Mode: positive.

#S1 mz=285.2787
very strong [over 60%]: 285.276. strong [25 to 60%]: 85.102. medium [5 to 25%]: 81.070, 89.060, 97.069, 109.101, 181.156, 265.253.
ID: Ion formula C18H37O2+; adduct and structure open. A better scan would help confirm this. It comes off at 8.1 min.

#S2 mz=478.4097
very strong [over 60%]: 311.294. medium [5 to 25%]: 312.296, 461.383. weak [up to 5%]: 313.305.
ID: Ion formula C26H56NO6+; adduct and structure open. Some main peaks are unassigned, so the spectrum may be mixed. It comes off at 8.2 min.

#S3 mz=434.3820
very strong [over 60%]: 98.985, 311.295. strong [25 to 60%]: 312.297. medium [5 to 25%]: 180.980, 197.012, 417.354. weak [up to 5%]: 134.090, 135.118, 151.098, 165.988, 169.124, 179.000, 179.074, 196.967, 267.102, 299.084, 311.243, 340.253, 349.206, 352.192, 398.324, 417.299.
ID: Ion formula C24H52NO5+; adduct and structure open. Some main peaks are unassigned, so the spectrum may be mixed. It comes off at 8.2 min.

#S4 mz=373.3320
very strong [over 60%]: 311.295 [C20H39O2+]. medium [5 to 25%]: 81.069 [C6H9+], 85.101 [C6H13+], 123.120, 281.244, 311.256 [C19H35O3+], 312.289, 355.062. weak [up to 5%]: 151.148 [C11H19+], 211.149, 219.202, 227.196, 249.981, 267.272, 267.997, 268.280, 269.272, 339.273, 350.796, 357.069, 371.241.
ID: Ion C22H45O4+, likely [M+H]+ of C22H44O4; structure open. It comes off at 8.2 min.
Chance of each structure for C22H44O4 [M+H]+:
2-(2-hydroxyethoxy)ethyl octadecanoate, CCCCCCCCCCCCCCCCCC(=O)OCCOCCO: 30%
2-(2-hydroxyethoxy)ethyl 16-methylheptadecanoate, CC(C)CCCCCCCCCCCCCCC(=O)OCCOCCO: 9%
2-(2-hydroxyethoxy)ethyl 2-octyldecanoate, CCCCCCCCC(CCCCCCCC)C(=O)OCCOCCO: 4%
none of these: 57%

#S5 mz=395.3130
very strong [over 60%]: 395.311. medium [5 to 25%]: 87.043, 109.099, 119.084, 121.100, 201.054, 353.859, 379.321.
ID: Best ion formula, uncertain: C24H43O4+. A better scan would help confirm this. It comes off at 8.2 min.

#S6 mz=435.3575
very strong [over 60%]: 98.984 [H4O4P+]. medium [5 to 25%]: 116.995, 267.167, 311.296. weak [up to 5%]: 147.114, 164.983, 166.976, 178.999, 197.015, 268.206, 311.264, 313.297, 377.313, 417.283, 417.345, 418.339, 433.322.
ID: Ion C24H52O4P+, likely [M+H]+ of C24H51O4P; structure open. Class: Organic phosphoric acids and derivatives. A better scan would help confirm this. It comes off at 8.3 min.
Chance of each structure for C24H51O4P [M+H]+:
Tris(2-ethylhexyl)phosphate, CCCCC(CC)COP(=O)(OCC(CC)CCCC)OCC(CC)CCCC: 31%
trioctyl phosphate, CCCCCCCCOP(=O)(OCCCCCCCC)OCCCCCCCC: 3%
none of these: 66%

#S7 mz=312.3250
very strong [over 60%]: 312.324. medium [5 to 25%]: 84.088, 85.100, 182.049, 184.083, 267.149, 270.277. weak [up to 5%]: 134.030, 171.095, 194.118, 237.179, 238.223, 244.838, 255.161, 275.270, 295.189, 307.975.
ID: Best ion formula, uncertain: C20H42NO+. A better scan would help confirm this. It comes off at 8.3 min.

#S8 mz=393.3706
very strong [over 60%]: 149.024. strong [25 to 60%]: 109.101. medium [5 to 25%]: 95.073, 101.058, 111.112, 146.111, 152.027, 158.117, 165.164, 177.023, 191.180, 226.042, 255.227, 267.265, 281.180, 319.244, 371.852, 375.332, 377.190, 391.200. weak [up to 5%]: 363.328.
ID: Best ion formula, uncertain: C26H49O2+. A better scan would help confirm this. Some main peaks are unassigned, so the spectrum may be mixed. It comes off at 8.4 min.

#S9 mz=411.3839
very strong [over 60%]: 109.101 [C8H13+]. medium [5 to 25%]: 83.086 [C6H11+], 110.104, 127.112 [C8H15O+], 231.220, 267.267 [C18H35O+], 393.372 [C26H49O2+]. weak [up to 5%]: 81.066, 123.109, 153.167, 155.190, 167.181, 285.185, 301.057, 329.010, 338.337, 366.370, 375.120, 394.360, 396.331, 405.913, 409.221.
ID: Ion C26H51O3+, likely [M+H]+ of C26H50O3; structure open. A better scan would help confirm this. It comes off at 8.4 min.

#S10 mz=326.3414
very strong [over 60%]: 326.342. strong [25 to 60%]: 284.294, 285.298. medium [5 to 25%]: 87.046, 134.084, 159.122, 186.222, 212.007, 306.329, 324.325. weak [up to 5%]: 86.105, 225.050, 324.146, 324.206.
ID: Best ion formula, uncertain: C21H44NO+. It comes off at 8.4 min.

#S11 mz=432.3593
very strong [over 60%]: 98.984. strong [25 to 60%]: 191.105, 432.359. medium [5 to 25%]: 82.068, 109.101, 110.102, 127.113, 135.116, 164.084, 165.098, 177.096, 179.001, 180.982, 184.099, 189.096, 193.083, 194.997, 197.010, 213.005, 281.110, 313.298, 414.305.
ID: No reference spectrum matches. No confident formula. Low-mass fragments fit 135.116 C10H15+, 109.101 C8H13+. It comes off at 8.4 min.

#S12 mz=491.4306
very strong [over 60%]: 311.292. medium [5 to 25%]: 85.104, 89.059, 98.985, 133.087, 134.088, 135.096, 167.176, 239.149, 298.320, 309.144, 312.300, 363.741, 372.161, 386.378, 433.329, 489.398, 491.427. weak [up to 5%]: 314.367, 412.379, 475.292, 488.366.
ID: Ion formula C28H59O6+; adduct and structure open. A better scan would help confirm this. Some main peaks are unassigned, so the spectrum may be mixed. It comes off at 8.5 min.

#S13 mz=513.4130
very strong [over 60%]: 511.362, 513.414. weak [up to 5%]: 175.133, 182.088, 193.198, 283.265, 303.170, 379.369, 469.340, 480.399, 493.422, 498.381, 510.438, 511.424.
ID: Best ion formula, uncertain: C28H58NaO6+. This ion alone may not settle the call. It comes off at 8.5 min.

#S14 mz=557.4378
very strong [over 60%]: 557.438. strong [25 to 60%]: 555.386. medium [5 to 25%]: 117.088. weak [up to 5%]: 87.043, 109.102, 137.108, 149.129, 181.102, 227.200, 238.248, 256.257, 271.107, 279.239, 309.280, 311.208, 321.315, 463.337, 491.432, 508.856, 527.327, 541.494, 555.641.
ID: Best ion formula, uncertain: C30H62NaO7+. This ion alone may not settle the call. It comes off at 8.5 min.

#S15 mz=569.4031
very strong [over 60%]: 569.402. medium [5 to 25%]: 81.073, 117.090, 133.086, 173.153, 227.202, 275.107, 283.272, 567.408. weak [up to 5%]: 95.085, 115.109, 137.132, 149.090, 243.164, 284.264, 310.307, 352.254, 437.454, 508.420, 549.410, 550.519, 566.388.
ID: Best ion formula, uncertain: C30H58NaO8+. A better scan would help confirm this. It comes off at 8.5 min.

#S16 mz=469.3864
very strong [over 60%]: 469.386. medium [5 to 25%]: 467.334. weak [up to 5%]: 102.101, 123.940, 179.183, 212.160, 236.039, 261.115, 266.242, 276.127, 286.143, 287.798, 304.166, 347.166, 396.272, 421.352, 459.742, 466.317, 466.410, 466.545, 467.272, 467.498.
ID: Best ion formula, uncertain: C26H54NaO5+. This ion alone may not settle the call. It comes off at 8.5 min.

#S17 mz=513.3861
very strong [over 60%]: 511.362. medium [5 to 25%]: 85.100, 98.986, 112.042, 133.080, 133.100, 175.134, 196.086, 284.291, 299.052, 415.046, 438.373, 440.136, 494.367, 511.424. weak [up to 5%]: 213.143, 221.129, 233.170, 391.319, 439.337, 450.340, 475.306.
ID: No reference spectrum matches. No confident formula. Low-mass fragments fit 133.100 C10H13+, 85.100 C6H13+. It comes off at 8.5 min.

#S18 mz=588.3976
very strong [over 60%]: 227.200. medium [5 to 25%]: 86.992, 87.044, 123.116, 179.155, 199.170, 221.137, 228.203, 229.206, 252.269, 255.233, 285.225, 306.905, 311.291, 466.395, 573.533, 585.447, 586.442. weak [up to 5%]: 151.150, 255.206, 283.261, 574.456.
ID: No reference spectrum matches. No confident formula. Low-mass fragments fit 123.116 C9H15+, 87.044 C4H7O2+. It comes off at 8.6 min.

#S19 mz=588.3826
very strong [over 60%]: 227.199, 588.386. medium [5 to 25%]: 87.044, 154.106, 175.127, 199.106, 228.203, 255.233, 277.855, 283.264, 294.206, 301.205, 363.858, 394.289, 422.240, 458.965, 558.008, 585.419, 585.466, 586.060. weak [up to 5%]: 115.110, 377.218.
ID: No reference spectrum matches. No confident formula. Low-mass fragments fit 87.044 C4H7O2+. It comes off at 8.6 min.

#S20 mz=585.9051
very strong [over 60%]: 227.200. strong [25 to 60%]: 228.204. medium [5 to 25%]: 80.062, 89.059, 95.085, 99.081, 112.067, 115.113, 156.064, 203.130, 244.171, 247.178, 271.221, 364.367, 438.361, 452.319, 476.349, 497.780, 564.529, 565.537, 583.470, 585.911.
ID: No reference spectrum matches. No confident formula. Low-mass fragments fit 99.081 C6H11O+, 95.085 C7H11+, 89.059 C4H9O2+. Commonly read as 89.059 (polyethylene glycol unit), though other structures fit. It comes off at 8.6 min.

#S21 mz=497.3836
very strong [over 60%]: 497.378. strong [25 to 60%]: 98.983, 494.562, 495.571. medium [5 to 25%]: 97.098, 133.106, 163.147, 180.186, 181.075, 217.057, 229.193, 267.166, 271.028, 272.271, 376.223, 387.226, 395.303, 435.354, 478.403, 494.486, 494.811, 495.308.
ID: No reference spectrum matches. No confident formula. Low-mass fragments fit 163.147 C12H19+. It comes off at 8.6 min.

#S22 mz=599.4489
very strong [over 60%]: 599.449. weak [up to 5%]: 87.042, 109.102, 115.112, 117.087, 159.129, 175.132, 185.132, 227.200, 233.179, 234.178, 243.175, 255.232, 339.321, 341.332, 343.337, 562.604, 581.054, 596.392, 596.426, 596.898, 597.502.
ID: Best ion formula, uncertain: C34H63O8+. A better scan would help confirm this. It comes off at 8.7 min.

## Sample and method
Source: Homo sapiens
Instrument: maXis
Study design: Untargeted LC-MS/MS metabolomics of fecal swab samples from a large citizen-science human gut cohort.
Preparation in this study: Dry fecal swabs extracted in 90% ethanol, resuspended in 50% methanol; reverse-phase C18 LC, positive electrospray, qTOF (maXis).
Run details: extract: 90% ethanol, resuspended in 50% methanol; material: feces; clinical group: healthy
Dataset: AmericanGut3K dataset
Tags: Fecal
